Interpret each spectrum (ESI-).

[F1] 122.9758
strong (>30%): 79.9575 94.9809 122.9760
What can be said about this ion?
Ion C2H3O4S-, likely [M-H]- of C2H4O4S; structure open. (p = 0.99).
Candidates for C2H4O4S [M-H]-, with the chance of each: Sulfoacetaldehyde, O=CCS(=O)(=O)O (48%); oxirane-2-sulfonic acid, O=S(=O)(O)C1CO1 (4%); none of these (48%)
Annotated peaks: 94.9809 = CH3O3S-; 122.9760 = C2H3O4S- precursor

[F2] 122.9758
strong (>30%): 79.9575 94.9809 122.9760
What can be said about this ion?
Ion C2H3O4S-, likely [M-H]- of C2H4O4S; structure open. Class: Organic sulfonic acids and derivatives. (p = 0.99).
Candidates for C2H4O4S [M-H]-, with the chance of each: Sulfoacetaldehyde, O=CCS(=O)(=O)O (48%); oxirane-2-sulfonic acid, O=S(=O)(O)C1CO1 (4%); none of these (48%)
Annotated peaks: 94.9809 = CH3O3S-; 122.9760 = C2H3O4S- precursor

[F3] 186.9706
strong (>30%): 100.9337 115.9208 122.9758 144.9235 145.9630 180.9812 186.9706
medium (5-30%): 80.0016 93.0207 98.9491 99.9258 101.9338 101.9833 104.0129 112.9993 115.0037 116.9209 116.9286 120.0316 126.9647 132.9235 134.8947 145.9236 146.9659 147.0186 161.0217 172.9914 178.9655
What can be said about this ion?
Likely inorganic or metal-containing ion. (p = 0.80).

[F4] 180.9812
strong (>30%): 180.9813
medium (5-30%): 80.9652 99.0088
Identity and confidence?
The ion is C4H5O6S-. (p = 1.00).
Annotated peaks: 80.9652 = HO3S-; 99.0088 = C4H3O3-; 180.9813 = C4H5O6S- precursor

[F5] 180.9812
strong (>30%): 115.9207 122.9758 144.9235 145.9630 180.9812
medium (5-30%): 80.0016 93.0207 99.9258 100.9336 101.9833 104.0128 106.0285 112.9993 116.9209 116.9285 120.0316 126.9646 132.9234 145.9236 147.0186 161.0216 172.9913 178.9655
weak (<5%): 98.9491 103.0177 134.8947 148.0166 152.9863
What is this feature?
Likely inorganic or metal-containing ion. (p = 0.80).

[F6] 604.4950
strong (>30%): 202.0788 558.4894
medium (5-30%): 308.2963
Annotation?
Best ion formula, uncertain: C37H66NO5-. (p = 0.72).
Annotated peaks: 308.2963 = C20H38NO-; 558.4894 = C36H64NO3-

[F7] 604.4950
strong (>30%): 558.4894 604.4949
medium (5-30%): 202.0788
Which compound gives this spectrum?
Best ion formula, uncertain: C37H66NO5-. (p = 0.76).
Annotated peaks: 558.4894 = C36H64NO3-; 604.4949 = C37H66NO5- precursor

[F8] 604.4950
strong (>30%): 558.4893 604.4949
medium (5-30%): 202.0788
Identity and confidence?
Best ion formula, uncertain: C37H66NO5-. (p = 0.76).
Annotated peaks: 558.4893 = C36H64NO3-; 604.4949 = C37H66NO5- precursor

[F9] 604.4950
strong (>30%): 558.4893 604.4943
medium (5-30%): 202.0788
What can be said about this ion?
Best ion formula, uncertain: C37H66NO5-. (p = 0.76).
Annotated peaks: 558.4893 = C36H64NO3-; 604.4943 = C37H66NO5- precursor

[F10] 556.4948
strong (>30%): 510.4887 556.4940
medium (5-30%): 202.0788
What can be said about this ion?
The ion is C33H66NO5-. Class: Sphingolipids. (p = 0.97).
Annotated peaks: 510.4887 = C32H64NO3-; 556.4940 = C33H66NO5- precursor

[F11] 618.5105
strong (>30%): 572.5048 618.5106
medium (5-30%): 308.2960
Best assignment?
The ion is C38H68NO5-. (p = 0.92).
Annotated peaks: 308.2960 = C20H38NO-; 572.5048 = C37H66NO3-; 618.5106 = C38H68NO5- precursor

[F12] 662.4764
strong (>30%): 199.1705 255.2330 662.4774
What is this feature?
Ion C35H69NO8P-, likely [M-H]- of C35H70NO8P; structure open. (p = 0.99).
Annotated peaks: 199.1705 = C12H23O2-; 255.2330 = C16H31O2-; 662.4774 = C35H69NO8P- precursor

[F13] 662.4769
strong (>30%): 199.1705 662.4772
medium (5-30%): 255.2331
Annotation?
Ion C35H69NO8P-, likely [M-H]- of C35H70NO8P; structure open. (p = 0.99).
Annotated peaks: 199.1705 = C12H23O2-; 255.2331 = C16H31O2-; 662.4772 = C35H69NO8P- precursor

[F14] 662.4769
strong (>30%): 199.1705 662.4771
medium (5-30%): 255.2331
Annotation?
Ion C35H69NO8P-, likely [M-H]- of C35H70NO8P; structure open. (p = 0.99).
Annotated peaks: 199.1705 = C12H23O2-; 255.2331 = C16H31O2-; 662.4771 = C35H69NO8P- precursor

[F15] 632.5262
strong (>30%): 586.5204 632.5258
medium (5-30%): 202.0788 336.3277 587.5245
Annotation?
Best ion formula, uncertain: C39H70NO5-. (p = 0.74).
Annotated peaks: 336.3277 = C22H42NO-; 586.5204 = C38H68NO3-; 632.5258 = C39H70NO5- precursor

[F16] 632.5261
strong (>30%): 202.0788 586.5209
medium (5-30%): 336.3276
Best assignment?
Best ion formula, uncertain: C39H70NO5-. (p = 0.74).
Annotated peaks: 336.3276 = C22H42NO-; 586.5209 = C38H68NO3-

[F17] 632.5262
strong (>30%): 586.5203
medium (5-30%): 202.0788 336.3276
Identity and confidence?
Best ion formula, uncertain: C39H70NO5-. (p = 0.74).
Annotated peaks: 336.3276 = C22H42NO-; 586.5203 = C38H68NO3-

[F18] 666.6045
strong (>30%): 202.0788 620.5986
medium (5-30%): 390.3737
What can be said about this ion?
The ion is C41H80NO5-. (p = 0.99).
Annotated peaks: 390.3737 = C26H48NO-; 620.5986 = C40H78NO3-

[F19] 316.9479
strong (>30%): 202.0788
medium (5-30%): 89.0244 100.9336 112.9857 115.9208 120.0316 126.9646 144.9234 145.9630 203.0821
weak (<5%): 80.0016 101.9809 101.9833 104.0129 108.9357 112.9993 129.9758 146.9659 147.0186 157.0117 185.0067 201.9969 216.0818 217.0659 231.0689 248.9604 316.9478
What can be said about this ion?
Probably not a sample metabolite as such: salt cluster ion, C5HO6F6Na2-. A better scan would help confirm this. (p = 0.93).
